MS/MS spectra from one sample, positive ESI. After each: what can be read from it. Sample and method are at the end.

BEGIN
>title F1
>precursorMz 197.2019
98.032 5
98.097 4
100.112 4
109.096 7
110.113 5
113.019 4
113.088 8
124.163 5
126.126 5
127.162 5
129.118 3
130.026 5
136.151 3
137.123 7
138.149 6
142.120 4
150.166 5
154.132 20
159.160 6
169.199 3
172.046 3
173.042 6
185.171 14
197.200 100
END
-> Small ions: 100.112 C6H14N+, 98.097 C6H12N+. No formula scored well. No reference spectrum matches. It comes off at 225 s.

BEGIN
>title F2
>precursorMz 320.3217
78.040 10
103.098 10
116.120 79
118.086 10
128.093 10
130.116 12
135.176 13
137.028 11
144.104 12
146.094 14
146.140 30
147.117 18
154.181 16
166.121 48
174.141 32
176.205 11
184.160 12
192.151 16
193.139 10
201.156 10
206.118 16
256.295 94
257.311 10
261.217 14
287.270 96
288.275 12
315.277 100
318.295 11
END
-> Small ions: 118.086 C5H12NO2+, 103.098 C3H11N4+. No formula scored well. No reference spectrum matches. It comes off at 197 s.

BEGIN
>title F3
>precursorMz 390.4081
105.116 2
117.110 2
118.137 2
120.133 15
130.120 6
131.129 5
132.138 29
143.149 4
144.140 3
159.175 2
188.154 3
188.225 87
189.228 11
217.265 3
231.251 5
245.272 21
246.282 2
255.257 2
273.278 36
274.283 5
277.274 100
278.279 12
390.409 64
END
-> Small ions: 132.138 C7H18NO+, 131.129 C5H15N4+. No formula scored well. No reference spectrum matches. It comes off at 185 s.

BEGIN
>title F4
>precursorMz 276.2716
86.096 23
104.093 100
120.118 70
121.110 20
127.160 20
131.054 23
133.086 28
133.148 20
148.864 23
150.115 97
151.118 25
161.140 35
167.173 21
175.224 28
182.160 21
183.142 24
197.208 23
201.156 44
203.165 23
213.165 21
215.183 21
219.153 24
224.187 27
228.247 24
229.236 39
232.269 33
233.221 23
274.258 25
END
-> No formula scored well. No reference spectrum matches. It comes off at 209 s.

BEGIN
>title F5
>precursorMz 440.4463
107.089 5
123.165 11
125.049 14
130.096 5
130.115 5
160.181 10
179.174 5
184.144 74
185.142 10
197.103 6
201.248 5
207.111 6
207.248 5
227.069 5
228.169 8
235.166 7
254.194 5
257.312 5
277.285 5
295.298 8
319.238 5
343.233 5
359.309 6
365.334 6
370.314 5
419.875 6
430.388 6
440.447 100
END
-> Best ion formula, uncertain: C28H58NO2+. It comes off at 218 s.
Peak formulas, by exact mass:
295.298: C20H39O+
440.447: C28H58NO2+ precursor

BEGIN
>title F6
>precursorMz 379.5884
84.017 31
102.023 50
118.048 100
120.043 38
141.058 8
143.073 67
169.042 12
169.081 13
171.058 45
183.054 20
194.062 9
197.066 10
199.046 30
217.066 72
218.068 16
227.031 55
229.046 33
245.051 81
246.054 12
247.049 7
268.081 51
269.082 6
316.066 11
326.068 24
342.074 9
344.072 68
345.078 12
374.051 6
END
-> Small ions: 118.048 C4H8NO3+. No formula scored well. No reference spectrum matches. It comes off at 157 s.

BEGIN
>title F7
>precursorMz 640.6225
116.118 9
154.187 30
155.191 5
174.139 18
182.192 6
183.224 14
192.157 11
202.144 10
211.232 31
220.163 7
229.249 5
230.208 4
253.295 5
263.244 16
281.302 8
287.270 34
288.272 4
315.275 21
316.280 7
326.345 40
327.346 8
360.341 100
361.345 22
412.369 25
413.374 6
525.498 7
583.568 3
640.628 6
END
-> Best ion formula, uncertain: C40H82NO4+. Much of the strong signal is not assigned to this ion. It comes off at 198 s.

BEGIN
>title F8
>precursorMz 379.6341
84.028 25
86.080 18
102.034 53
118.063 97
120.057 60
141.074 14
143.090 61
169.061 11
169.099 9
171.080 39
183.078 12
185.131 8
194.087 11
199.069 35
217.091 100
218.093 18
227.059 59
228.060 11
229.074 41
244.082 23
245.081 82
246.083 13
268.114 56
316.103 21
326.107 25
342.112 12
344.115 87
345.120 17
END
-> Small ions: 102.034 C7H4N+. No formula scored well. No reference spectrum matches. It comes off at 158 s.

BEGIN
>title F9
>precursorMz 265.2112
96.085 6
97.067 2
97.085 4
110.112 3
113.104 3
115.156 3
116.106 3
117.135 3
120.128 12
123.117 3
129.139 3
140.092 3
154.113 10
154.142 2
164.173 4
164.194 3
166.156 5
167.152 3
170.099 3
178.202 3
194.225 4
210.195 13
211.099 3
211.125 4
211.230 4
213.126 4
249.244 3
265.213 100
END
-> Small ions: 129.139 C7H17N2+. No formula scored well. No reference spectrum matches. It comes off at 205 s.

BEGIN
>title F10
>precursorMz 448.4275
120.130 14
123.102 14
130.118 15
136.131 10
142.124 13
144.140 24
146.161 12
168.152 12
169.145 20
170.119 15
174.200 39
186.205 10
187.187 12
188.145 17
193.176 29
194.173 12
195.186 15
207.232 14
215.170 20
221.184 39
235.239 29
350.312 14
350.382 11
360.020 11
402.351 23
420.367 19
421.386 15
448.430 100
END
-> No formula scored well. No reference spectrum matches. It comes off at 200 s.

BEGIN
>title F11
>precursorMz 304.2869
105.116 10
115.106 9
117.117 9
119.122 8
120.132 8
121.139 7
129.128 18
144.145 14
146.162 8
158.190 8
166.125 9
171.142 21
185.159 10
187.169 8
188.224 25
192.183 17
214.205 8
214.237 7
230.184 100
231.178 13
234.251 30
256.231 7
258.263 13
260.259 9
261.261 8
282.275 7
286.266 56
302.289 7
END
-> Small ions: 129.128 C8H17O+. No formula scored well. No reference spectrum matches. It comes off at 184 s.

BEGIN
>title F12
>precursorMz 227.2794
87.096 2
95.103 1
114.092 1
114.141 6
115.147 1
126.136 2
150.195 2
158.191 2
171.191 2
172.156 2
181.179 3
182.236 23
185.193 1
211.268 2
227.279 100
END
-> No formula scored well. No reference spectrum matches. It comes off at 170 s.

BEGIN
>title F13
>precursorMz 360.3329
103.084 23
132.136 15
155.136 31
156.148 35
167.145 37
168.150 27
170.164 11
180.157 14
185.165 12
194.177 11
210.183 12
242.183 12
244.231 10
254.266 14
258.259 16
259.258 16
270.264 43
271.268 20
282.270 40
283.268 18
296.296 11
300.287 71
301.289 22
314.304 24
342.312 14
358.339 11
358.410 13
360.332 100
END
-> Small ions: 170.164 C9H20N3+, 156.148 C8H18N3+. No formula scored well. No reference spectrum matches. It comes off at 192 s.

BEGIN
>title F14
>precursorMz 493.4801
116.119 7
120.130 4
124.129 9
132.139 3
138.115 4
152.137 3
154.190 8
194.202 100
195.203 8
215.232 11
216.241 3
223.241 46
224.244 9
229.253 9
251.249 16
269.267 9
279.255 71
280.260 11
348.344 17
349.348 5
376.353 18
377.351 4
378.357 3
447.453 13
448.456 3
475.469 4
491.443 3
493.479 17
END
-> Small ions: 116.119 C5H14N3+. Tentative formulas, best first: C30H61N4O+ (score 0.37, explains 72%). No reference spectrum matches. It comes off at 185 s.

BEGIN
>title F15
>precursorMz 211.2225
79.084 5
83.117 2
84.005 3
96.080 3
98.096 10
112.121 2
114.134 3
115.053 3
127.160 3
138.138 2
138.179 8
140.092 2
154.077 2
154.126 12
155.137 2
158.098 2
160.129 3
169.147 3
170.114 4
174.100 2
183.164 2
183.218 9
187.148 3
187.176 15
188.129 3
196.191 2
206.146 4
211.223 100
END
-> No formula scored well. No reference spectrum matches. It comes off at 225 s.

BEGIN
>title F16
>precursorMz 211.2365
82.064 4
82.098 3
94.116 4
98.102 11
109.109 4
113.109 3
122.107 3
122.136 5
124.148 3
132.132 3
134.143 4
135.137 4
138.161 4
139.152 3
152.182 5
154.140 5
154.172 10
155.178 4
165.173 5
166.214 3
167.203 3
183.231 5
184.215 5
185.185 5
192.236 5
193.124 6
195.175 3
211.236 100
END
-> Losses from the precursor: CH3NO to 166.214. No formula scored well. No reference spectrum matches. It comes off at 184 s.

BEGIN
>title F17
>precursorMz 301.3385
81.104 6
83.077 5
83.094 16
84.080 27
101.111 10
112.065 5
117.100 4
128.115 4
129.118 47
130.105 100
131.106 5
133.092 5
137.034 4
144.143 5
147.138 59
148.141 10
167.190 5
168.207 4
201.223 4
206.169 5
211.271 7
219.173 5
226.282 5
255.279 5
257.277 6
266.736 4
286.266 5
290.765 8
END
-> Small ions: 84.080 C5H10N+. No formula scored well. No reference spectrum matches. It comes off at 194 s.

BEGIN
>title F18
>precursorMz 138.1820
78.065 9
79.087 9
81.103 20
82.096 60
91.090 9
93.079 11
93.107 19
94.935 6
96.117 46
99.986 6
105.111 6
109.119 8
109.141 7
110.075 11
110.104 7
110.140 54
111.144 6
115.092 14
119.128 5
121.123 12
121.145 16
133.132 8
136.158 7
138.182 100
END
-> No formula scored well. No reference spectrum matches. It comes off at 211 s.

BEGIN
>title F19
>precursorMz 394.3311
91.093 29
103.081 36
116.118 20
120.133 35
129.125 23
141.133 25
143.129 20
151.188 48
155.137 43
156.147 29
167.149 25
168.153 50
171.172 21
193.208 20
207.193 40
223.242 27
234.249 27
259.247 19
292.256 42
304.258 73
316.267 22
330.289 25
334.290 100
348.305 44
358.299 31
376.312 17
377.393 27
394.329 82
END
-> Best ion formula, uncertain: C24H44NO3+. Much of the strong signal is not assigned to this ion. It comes off at 192 s.

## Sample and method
Mass spectrometer: maXis
Study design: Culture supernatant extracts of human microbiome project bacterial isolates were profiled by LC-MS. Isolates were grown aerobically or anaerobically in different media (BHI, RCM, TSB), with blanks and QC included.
Sample metadata: method: C18 reverse phase, positive ESI, maXis Impact HD; run type: blank
Dataset: HMP cultures full set
